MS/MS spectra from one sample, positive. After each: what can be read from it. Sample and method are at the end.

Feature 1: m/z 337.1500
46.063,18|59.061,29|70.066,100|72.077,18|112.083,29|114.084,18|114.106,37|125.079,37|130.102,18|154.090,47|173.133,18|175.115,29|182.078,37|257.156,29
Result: Small ions: 173.133 C13H17+, 70.066 C4H8N+, 59.061 C2H7N2+. Possible markers: 70.066 (proline immonium). Formula: undetermined. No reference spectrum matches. It comes off at 569 s.

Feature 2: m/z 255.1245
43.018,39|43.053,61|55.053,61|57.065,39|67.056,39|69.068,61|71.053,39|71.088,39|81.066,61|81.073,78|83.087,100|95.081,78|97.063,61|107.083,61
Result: Small ions: 69.068 C5H9+, 55.053 C4H7+, 43.053 C3H7+, 43.018 C2H3O+. Formula: undetermined. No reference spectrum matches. The spectrum may be mixed. It comes off at 625 s.

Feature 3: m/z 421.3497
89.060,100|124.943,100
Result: Ion formula probably C23H49O6+. Another ion of the same compound would help confirm this. (p = 0.87) The spectrum may be mixed. It comes off at 581 s.

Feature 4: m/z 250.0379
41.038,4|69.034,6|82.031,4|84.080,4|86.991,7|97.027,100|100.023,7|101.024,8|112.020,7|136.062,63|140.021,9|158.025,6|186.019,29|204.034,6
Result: Formula: undetermined. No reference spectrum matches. It comes off at 540 s.

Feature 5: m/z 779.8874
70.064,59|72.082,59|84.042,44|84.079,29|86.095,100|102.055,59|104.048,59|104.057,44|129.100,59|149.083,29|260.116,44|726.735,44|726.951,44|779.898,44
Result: Small ions: 102.055 C4H8NO2+, 72.082 C4H10N+, 70.064 C4H8N+. Possible markers: 70.064 (proline immonium). Formula: undetermined. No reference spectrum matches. The spectrum may be mixed. It comes off at 525 s.

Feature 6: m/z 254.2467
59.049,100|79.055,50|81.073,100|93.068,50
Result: Ion formula probably C16H32NO+. Another ion of the same compound would help confirm this. (p = 0.77) The spectrum may be mixed. It comes off at 586 s.
Peak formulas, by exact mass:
  59.049 C3H7O+
  79.055 C6H7+

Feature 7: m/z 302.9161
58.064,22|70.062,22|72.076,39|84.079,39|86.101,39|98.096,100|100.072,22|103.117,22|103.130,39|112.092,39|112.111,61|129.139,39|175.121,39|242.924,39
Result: Small ions: 98.096 C6H12N+, 84.079 C5H10N+, 58.064 C3H8N+. Possible markers: 84.079 (lysine or pipecolate immonium). Formula: undetermined. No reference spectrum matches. It comes off at 586 s.

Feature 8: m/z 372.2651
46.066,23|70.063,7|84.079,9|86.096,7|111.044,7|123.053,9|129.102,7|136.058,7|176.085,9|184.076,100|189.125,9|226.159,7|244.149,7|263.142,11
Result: Small ions: 86.096 C5H12N+, 84.079 C5H10N+, 70.063 C4H8N+, 46.066 C2H8N+. Formula candidates: C22H34N3O2+ 0.11. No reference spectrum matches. The spectrum may be mixed. It comes off at 566 s.

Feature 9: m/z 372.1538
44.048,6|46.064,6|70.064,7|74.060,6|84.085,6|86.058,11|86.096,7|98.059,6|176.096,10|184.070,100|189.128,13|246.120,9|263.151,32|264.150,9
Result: Small ions: 86.096 C5H12N+, 74.060 C3H8NO+, 70.064 C4H8N+, 46.064 C2H8N+, 44.048 C2H6N+. Formula: undetermined. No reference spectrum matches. The spectrum may be mixed. It comes off at 530 s.

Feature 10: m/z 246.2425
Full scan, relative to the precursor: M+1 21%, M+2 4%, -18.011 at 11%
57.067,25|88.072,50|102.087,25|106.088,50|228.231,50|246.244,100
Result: Ion formula probably C14H32NO2+. This scan alone may not settle the call. It comes off at 583 s.

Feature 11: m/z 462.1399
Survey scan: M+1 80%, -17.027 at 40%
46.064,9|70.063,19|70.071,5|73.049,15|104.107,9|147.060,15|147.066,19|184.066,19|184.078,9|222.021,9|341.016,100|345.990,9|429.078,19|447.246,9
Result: Small ions: 104.107 C5H14NO+, 46.064 C2H8N+. Formula: undetermined. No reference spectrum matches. It comes off at 545 s.

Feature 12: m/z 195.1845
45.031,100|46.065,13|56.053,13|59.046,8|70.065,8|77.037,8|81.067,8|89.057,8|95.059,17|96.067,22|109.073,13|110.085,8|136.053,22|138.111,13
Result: Small ions: 70.065 C4H8N+, 46.065 C2H8N+. Formula: undetermined. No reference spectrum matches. The spectrum may be mixed. It comes off at 591 s.

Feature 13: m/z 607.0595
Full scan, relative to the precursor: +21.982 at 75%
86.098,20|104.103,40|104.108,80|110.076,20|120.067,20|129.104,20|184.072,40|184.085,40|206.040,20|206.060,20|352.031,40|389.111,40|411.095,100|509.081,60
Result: Neutral losses: H3PO4 to 509.081. Small ions: 129.104 C6H13N2O+, 104.108 C5H14NO+. Possible markers: 104.108 (choline). Formula: undetermined. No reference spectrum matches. It comes off at 526 s.

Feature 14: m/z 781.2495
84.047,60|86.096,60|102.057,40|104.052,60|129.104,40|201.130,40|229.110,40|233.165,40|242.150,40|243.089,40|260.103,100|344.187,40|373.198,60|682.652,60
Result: Small ions: 129.104 C6H13N2O+, 86.096 C5H12N+. Possible markers: 86.096 (leucine or isoleucine immonium). Formula: undetermined. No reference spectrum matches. The spectrum may be mixed. It comes off at 520 s.

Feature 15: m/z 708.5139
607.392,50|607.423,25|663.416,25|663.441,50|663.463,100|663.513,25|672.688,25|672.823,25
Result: Formula candidates: C37H75NO9P+ 0.09. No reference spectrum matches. The spectrum may be mixed. It comes off at 580 s.

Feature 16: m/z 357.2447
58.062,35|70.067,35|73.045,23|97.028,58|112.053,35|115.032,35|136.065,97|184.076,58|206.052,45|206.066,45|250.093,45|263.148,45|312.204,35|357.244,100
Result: Formula: undetermined. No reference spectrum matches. The spectrum may be mixed. It comes off at 546 s.

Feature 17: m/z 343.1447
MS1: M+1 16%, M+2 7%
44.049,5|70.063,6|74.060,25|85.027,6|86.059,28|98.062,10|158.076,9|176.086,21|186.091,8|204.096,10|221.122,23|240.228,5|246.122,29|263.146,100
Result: Small ions: 86.059 C4H8NO+, 74.060 C3H8NO+, 44.049 C2H6N+. Formula: undetermined. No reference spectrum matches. It comes off at 533 s.

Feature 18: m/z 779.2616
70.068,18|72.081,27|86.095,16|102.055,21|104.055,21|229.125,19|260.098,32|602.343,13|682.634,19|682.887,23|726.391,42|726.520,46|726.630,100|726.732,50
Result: Small ions: 102.055 C4H8NO2+, 72.081 C4H10N+. Formula: undetermined. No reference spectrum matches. The spectrum may be mixed. It comes off at 522 s.

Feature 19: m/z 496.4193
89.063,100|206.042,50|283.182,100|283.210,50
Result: Ion formula probably C26H58NO7+. Much of the strong signal is not assigned to this ion. The spectrum may be mixed. It comes off at 582 s.

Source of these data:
Organism or sample type: Homo sapiens
Instrument: ABI Sciex 6600 TripleTOF
Genotype: circLARP2 knockout
Material: Cultured cells
Strain: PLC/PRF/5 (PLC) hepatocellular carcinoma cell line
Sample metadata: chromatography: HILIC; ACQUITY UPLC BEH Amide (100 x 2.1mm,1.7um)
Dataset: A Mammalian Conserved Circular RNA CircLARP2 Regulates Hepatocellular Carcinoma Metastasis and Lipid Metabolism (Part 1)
